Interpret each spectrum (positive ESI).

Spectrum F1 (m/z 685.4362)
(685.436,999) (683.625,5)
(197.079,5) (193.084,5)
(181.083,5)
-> Tentative composition C42H63NaO4P+. Another ion of the same compound would help confirm this. Elutes at 10.9 min.

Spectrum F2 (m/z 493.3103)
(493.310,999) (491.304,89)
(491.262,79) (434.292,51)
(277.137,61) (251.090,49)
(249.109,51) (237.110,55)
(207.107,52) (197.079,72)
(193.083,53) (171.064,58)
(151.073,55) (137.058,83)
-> Tentative composition C26H46NaO7+. A better scan would help confirm this. Elutes at 11.7 min.
Peaks: 137.058 = C6H10NaO2+; 151.073 = C7H12NaO2+; 171.064 = C8H11O4+; 193.083 = C9H14NaO3+; 249.109 = C12H18NaO4+

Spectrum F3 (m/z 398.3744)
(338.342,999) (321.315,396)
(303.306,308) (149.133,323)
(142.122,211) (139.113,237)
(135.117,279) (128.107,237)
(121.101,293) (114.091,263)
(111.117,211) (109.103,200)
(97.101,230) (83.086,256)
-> Candidate ion formulas, none certain: C23H48N3O2+ 0.22. Low-mass fragments fit 149.133 C11H17+, 139.113 C9H15O+, 135.117 C10H15+, 121.101 C9H13+, 111.117 C8H15+, 97.101 C7H13+, 83.086 C6H11+. Elutes at 9.1 min.

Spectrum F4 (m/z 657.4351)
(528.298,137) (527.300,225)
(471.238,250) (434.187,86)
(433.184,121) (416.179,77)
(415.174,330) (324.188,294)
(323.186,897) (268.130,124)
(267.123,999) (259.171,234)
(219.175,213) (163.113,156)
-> Tentatively CC(C)(C)c1cc(CCC(=O)OCC(CO)(CO)COC(=O)CCc2cc(C(C)(C)C)c(O)c(C(C)(C)C)c2)cc(C(C)(C)C)c1O (C39H60O8, [M+H]+). Likely class: Benzene and substituted derivatives. Elutes at 8.0 min.
Peaks: 163.113 = C11H15O+; 219.175 = C15H23O+; 267.123 = C14H19O5+; 323.186 = C18H27O5+; 415.174 = C23H27O7+; 433.184 = C23H29O8+; 471.238 = C27H35O7+; 527.300 = C31H43O7+
Chance of each structure for C39H60O8 [M+H]+: CC(C)(C)c1cc(CCC(=O)OCC(CO)(CO)COC(=O)CCc2cc(C(C)(C)C)c(O)c(C(C)(C)C)c2)cc(C(C)(C)C)c1O, p=64%; CC(C)(C)c1cc(CCC(=O)OCC(C)(COC(=O)CCc2cc(C(C)(C)C)c(O)c(C(C)(C)C)c2)C(O)O)cc(C(C)(C)C)c1O, p=7%; none of these, p=29%

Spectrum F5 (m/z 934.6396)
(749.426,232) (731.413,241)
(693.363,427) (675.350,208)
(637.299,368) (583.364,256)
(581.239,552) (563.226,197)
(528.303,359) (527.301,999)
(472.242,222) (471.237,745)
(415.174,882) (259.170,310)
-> Tentative composition C56H88NO10+. A better scan would help confirm this. Elutes at 9.4 min.
Peaks: 259.170 = C17H23O2+; 415.174 = C23H27O7+; 471.237 = C27H35O7+; 527.301 = C31H43O7+; 581.239 = C32H37O10+; 637.299 = C36H45O10+; 693.363 = C40H53O10+; 749.426 = C44H61O10+

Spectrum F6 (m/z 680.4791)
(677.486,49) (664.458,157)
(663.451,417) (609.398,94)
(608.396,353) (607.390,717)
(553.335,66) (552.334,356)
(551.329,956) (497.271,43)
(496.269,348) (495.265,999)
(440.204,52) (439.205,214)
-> [M+NH4]+ of C42H63O4P, probably Tris(2,4-di-tert-butylphenyl)phosphate, CC(C)(C)c1ccc(OP(=O)(Oc2ccc(C(C)(C)C)cc2C(C)(C)C)Oc2ccc(C(C)(C)C)cc2C(C)(C)C)c(C(C)(C)C)c1. Elutes at 10.9 min.
Peaks: 439.205 = C26H32O4P+; 495.265 = C30H40O4P+; 551.329 = C34H48O4P+; 607.390 = C38H56O4P+ (C4H11N lost); 663.451 = C42H64O4P+ (NH3 lost)
Chance of each structure for C42H63O4P [M+NH4]+: Tris(2,4-di-tert-butylphenyl)phosphate, CC(C)(C)c1ccc(OP(=O)(Oc2ccc(C(C)(C)C)cc2C(C)(C)C)Oc2ccc(C(C)(C)C)cc2C(C)(C)C)c(C(C)(C)C)c1, p=80%; none of these, p=20%

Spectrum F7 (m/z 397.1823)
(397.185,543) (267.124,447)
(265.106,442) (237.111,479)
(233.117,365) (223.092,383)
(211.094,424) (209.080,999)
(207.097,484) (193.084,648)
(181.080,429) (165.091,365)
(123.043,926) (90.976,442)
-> Ion C18H30NaO8+, likely [M+Na]+ of C18H30O8; structure open. A better scan would help confirm this. Elutes at 12.0 min.
Peaks: 165.091 = C10H13O2+; 207.097 = C10H16NaO3+; 223.092 = C10H16NaO4+; 265.106 = C12H18NaO5+; 267.124 = C14H19O5+; 397.185 = precursor

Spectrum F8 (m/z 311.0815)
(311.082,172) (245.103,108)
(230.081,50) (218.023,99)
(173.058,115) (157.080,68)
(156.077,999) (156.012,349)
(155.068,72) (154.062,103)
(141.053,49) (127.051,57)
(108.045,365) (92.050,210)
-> [M+H]+ of C12H14N4O4S, probably Sulfadimethoxine, COc1cc(NS(=O)(=O)c2ccc(N)cc2)nc(OC)n1. Likely class: Benzene and substituted derivatives. Elutes at 3.8 min.
Peaks: 92.050 = C6H6N+ from *c1ccc(N)cc1; 108.045 = C6H6NO+; 127.051 = C5H7N2O2+; 141.053 = C7H9O3+; 156.012 = C6H6NO2S+ from *S(=O)(=O)c1ccc(N)cc1; 156.077 = C6H10N3O2+ from *Nc1cc(OC)nc(OC)n1; 218.023 = C6H8N3O4S+ from *S(=O)(=O)Nc1cc(OC)nc(OC)n1; 245.103 = C12H13N4O2+ (H2O2S lost); 311.082 = precursor
Chance of each structure for C12H14N4O4S [M+H]+: Sulfadimethoxine, COc1cc(NS(=O)(=O)c2ccc(N)cc2)nc(OC)n1, p=79%; sulphamoprine, COc1cc(OC)nc(NS(=O)(=O)c2ccc(N)cc2)n1, p=9%; Sulfadoxine, COc1ncnc(NS(=O)(=O)c2ccc(N)cc2)c1OC, p=5%; none of these, p=7%

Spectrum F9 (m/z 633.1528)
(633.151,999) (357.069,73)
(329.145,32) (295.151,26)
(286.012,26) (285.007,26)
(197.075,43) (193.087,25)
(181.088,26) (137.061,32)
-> Reads as siloxane background ion. A better scan would help confirm this. Elutes at 8.8 min.

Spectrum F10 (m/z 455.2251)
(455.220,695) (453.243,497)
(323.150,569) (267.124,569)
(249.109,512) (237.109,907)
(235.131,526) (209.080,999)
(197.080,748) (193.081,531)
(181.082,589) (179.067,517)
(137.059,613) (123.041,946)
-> Tentative composition C23H31N6O2S+. A better scan would help confirm this. Elutes at 11.1 min.
Peaks: 179.067 = C6H7N6O+; 181.082 = C6H9N6O+; 193.081 = C7H9N6O+; 237.109 = C9H13N6O2+; 249.109 = C10H13N6O2+; 455.220 = precursor

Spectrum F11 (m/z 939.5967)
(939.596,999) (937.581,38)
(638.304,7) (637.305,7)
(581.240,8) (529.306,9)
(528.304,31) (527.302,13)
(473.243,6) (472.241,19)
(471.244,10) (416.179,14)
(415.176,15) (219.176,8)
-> Tentative composition C56H84NaO10+. Another ion of the same compound would help confirm this. Elutes at 9.4 min.
Peaks: 415.176 = C23H27O7+; 527.302 = C31H43O7+; 581.240 = C32H37O10+; 939.596 = precursor

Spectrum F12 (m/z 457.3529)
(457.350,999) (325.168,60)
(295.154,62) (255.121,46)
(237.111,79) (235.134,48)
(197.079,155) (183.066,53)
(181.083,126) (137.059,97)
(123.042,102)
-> Tentative composition C26H49O6+. A better scan would help confirm this. Elutes at 11.4 min.

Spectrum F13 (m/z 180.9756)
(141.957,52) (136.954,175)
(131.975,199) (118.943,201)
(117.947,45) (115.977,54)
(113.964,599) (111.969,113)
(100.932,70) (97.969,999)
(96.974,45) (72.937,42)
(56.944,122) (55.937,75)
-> Reads as inorganic or metal-containing ion. Elutes at 12.2 min.

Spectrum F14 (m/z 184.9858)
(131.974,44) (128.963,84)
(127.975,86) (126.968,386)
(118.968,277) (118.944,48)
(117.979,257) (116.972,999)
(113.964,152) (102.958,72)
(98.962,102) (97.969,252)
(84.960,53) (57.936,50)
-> Reads as inorganic or metal-containing ion. Elutes at 12.2 min.

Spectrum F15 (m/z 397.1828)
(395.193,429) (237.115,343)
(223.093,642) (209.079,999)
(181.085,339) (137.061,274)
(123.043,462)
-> Tentative composition C18H30NaO8+. A better scan would help confirm this. Elutes at 11.2 min.
Peaks: 137.061 = C8H9O2+; 181.085 = C10H13O3+; 223.093 = C10H16NaO4+
Chance of each structure for C18H30O8 [M+Na]+: tetraethyl hexane-1,1,6,6-tetracarboxylate, CCOC(=O)C(CCCCC(C(=O)OCC)C(=O)OCC)C(=O)OCC, p=27%; none of these, p=73%

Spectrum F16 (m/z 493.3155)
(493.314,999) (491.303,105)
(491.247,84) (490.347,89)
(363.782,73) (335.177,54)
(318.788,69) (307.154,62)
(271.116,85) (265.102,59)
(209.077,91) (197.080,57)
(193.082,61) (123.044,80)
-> Tentative composition C26H46NaO7+. Another ion of the same compound would help confirm this. Elutes at 10.6 min.

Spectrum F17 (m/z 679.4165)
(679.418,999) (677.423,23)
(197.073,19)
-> Composition C39H60NaO8+; not identified further. Another ion of the same compound would help confirm this. Elutes at 8.0 min.

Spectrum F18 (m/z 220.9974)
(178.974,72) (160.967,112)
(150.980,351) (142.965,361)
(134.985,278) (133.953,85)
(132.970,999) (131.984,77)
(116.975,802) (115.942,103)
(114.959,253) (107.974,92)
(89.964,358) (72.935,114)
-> Reads as inorganic or metal-containing ion. Elutes at 12.3 min.

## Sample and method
Instrument: maXis
Study design: Human urine from 10 individuals was aliquoted in biological triplicates and stored under five different conditions. The study compares how storage method affects the urine metabolome.
Sample: run type: blank
Data set: Urine Storage Study 5.16.22
Keywords: Human, Urine, Metabolomics, Storage Study
